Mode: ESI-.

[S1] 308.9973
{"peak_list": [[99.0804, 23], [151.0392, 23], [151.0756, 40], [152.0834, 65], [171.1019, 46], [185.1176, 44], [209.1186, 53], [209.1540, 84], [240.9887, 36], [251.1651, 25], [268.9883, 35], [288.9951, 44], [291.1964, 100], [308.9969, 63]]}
Unassigned. The spectrum may be mixed. Retention 6.6 min. CE 40.

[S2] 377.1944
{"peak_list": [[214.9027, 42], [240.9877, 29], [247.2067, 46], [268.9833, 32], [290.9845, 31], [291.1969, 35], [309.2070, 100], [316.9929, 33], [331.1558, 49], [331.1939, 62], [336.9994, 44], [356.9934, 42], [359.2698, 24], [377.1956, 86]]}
No confident match or formula. The spectrum may be mixed. Retention 6.6 min. CE 40.

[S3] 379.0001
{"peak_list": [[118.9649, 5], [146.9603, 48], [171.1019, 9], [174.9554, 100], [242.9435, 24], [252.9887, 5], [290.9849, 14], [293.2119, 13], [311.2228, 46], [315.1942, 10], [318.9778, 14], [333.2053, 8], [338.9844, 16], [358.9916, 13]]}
Reads as inorganic or metal-containing ion. The spectrum may be mixed. Retention 6.6 min. CE 40.

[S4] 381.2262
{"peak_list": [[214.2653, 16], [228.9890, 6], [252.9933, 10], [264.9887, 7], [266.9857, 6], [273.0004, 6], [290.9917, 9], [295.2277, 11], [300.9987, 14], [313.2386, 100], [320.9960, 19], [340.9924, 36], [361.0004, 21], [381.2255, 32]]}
Best ion formula, uncertain: C19H34NaO6-. Another ion of the same compound would help confirm this. The spectrum may be mixed. Retention 6.6 min. CE 40.

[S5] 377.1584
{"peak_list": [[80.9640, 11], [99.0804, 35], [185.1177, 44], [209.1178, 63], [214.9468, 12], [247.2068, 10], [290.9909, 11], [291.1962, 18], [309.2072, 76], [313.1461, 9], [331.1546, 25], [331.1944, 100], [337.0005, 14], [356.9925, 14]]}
Best ion formula, uncertain: C18H26NaO7-. Another ion of the same compound would help confirm this. The spectrum may be mixed. Retention 6.6 min. CE 40.

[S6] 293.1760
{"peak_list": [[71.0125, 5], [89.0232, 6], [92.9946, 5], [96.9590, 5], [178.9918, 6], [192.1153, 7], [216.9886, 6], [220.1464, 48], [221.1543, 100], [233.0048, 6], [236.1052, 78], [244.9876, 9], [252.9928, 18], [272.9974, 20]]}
Composition C17H25O4-; not identified further. This scan alone may not settle the call. Retention 6.6 min. CE 40.

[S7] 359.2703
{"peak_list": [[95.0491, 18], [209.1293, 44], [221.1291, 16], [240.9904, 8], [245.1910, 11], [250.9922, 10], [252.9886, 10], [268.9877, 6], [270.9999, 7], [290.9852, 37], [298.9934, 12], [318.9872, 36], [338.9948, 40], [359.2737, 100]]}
No confident match or formula. The spectrum may be mixed. Retention 6.6 min. CE 40.

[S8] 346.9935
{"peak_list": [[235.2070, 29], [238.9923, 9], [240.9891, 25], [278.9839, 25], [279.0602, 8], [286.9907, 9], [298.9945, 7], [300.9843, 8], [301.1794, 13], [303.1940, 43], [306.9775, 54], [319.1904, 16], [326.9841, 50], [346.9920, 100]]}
Precursor loses HF to 326.9841. The spectrum may be mixed. Retention 6.6 min. CE 40.

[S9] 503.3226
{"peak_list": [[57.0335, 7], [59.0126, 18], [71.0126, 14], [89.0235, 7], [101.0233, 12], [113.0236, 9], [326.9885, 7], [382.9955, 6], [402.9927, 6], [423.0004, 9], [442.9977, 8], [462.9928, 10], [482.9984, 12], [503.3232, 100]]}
No confident match or formula. The spectrum may be mixed. Retention 6.6 min. CE 40.

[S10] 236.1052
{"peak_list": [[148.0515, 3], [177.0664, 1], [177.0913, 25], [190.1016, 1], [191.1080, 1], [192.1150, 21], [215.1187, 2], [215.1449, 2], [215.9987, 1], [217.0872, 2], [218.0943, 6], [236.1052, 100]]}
Precursor loses H2O to 218.0943, CO2 to 192.1150. Retention 6.6 min. CE 40.

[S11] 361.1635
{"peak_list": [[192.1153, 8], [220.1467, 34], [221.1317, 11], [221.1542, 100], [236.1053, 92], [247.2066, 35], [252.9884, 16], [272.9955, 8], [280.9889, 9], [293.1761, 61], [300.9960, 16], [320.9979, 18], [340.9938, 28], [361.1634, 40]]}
Best ion formula, uncertain: C20H25O6-. The spectrum may be mixed. Retention 6.6 min. CE 40.

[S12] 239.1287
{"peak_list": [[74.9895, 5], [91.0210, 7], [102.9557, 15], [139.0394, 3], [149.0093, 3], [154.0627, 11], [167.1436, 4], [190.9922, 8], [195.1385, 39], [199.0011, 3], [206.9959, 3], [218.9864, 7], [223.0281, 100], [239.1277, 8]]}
Best ion formula, uncertain: C13H19O4-. The call may need more than this one scan. Much of the strong signal is not assigned to this ion. The spectrum may be mixed. Retention 6.6 min. CE 40.

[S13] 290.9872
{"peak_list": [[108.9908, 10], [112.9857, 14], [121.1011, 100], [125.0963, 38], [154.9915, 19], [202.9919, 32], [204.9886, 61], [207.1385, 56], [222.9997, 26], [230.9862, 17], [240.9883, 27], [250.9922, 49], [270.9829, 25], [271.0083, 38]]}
Unassigned. The spectrum may be mixed. Retention 6.6 min. CE 40.

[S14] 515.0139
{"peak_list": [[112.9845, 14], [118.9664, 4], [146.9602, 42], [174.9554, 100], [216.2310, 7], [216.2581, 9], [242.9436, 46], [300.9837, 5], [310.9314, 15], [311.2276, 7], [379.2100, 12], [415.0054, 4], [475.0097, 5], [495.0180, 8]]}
Reads as inorganic or metal-containing ion. The spectrum may be mixed. Retention 6.7 min. CE 40.

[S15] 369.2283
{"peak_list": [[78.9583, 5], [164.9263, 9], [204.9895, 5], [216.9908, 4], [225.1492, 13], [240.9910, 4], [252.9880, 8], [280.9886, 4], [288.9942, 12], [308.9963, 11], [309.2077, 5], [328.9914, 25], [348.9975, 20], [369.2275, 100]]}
No confident match or formula. The spectrum may be mixed. Retention 6.7 min. CE 40.

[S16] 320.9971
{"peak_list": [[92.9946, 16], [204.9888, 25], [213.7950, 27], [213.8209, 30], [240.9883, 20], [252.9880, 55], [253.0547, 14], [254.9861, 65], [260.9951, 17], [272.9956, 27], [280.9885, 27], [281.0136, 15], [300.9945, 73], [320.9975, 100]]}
Reads as metal adduct ion. The spectrum may be mixed. Retention 6.7 min. CE 40.

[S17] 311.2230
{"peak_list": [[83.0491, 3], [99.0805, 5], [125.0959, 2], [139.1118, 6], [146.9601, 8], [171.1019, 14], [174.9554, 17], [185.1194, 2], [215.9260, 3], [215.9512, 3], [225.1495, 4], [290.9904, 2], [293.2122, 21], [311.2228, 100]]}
No annotation. Retention 6.7 min. CE 40.

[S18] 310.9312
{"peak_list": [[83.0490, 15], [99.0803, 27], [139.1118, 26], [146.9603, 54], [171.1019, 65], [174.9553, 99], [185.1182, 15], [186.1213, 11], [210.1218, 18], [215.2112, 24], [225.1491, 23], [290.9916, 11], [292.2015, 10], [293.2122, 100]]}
Reads as inorganic or metal-containing ion. This scan alone may not settle the call. The spectrum may be mixed. Retention 6.7 min. CE 40.

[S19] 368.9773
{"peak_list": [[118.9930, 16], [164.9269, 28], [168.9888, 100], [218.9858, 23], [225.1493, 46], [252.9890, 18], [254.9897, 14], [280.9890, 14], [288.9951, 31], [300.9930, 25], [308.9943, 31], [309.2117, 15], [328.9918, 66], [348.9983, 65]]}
Unassigned. The spectrum may be mixed. Retention 6.7 min. CE 40.

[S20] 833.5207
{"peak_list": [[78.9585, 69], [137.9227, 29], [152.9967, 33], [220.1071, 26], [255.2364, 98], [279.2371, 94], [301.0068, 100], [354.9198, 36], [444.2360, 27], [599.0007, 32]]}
Composition C43H78O13P-; not identified further. This scan alone may not settle the call. Much of the strong signal is not assigned to this ion. Retention 6.7 min. CE 40.

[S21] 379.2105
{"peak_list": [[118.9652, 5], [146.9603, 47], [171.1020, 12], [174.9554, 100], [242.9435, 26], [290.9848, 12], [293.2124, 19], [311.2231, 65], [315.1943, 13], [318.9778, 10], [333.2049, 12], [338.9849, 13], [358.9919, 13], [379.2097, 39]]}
Composition C19H32NaO6-; not identified further. Another ion of the same compound would help confirm this. Much of the strong signal is not assigned to this ion. The spectrum may be mixed. Retention 6.7 min. CE 40.

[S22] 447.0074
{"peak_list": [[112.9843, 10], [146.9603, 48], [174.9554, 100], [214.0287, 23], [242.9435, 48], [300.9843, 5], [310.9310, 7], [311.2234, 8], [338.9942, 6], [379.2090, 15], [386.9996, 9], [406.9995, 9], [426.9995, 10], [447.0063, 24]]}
Reads as inorganic or metal-containing ion. The spectrum may be mixed. Retention 6.7 min. CE 40.

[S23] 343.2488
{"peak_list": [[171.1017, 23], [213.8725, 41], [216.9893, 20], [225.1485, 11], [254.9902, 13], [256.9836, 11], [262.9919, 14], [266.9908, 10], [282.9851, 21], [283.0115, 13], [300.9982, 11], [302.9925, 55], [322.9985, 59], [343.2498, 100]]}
Not annotated. The spectrum may be mixed. Retention 6.7 min. CE 40.

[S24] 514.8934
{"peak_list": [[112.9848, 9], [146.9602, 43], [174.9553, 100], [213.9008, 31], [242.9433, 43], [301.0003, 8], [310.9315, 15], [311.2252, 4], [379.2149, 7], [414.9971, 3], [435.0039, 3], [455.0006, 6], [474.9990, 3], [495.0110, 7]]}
Reads as inorganic or metal-containing ion. The spectrum may be mixed. Retention 6.7 min. CE 40.

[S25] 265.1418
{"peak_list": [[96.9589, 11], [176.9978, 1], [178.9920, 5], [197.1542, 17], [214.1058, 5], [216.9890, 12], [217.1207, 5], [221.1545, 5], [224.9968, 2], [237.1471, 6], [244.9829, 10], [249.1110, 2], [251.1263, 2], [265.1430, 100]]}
Best ion formula, uncertain: C15H21O4-. Retention 6.7 min. CE 40.

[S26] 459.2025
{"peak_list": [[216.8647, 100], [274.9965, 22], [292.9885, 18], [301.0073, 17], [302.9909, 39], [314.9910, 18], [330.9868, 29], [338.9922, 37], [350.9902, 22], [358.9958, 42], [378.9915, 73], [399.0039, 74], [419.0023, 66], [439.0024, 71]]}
Best ion formula, uncertain: C25H31O8-. Much of the strong signal is not assigned to this ion. Retention 6.7 min. CE 40.

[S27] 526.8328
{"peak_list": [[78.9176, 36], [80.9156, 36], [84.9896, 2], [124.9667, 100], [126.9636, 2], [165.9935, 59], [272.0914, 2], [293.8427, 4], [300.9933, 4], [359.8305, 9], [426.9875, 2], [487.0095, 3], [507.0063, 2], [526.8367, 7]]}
Reads as inorganic or metal-containing ion. Retention 6.7 min. CE 40.

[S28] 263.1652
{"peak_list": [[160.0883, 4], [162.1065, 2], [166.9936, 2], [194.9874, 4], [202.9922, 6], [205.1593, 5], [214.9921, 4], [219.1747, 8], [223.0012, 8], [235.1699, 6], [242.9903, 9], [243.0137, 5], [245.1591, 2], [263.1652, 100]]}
Precursor loses CO2 to 219.1747. Retention 6.7 min. CE 40.

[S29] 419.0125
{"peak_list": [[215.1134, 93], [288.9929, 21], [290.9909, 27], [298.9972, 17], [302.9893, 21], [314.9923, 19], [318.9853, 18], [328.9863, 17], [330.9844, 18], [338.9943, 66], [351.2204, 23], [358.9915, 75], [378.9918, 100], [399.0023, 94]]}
Reads as metal adduct ion. The spectrum may be mixed. Retention 6.7 min. CE 40.

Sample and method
Organism: Triticum aestivum
Mass spectrometer: Thermo Q Exactive HF-X Orbitrap
Sample: material: grain; method: negative polarity, C18; extract: 80% methanol; strain: Zhoumai 22; cultivar: ZM22; chromatography: Reversed phase; Thermo Hypersil GOLD C18 (100 x 2.1mm, 1.9um)
Study: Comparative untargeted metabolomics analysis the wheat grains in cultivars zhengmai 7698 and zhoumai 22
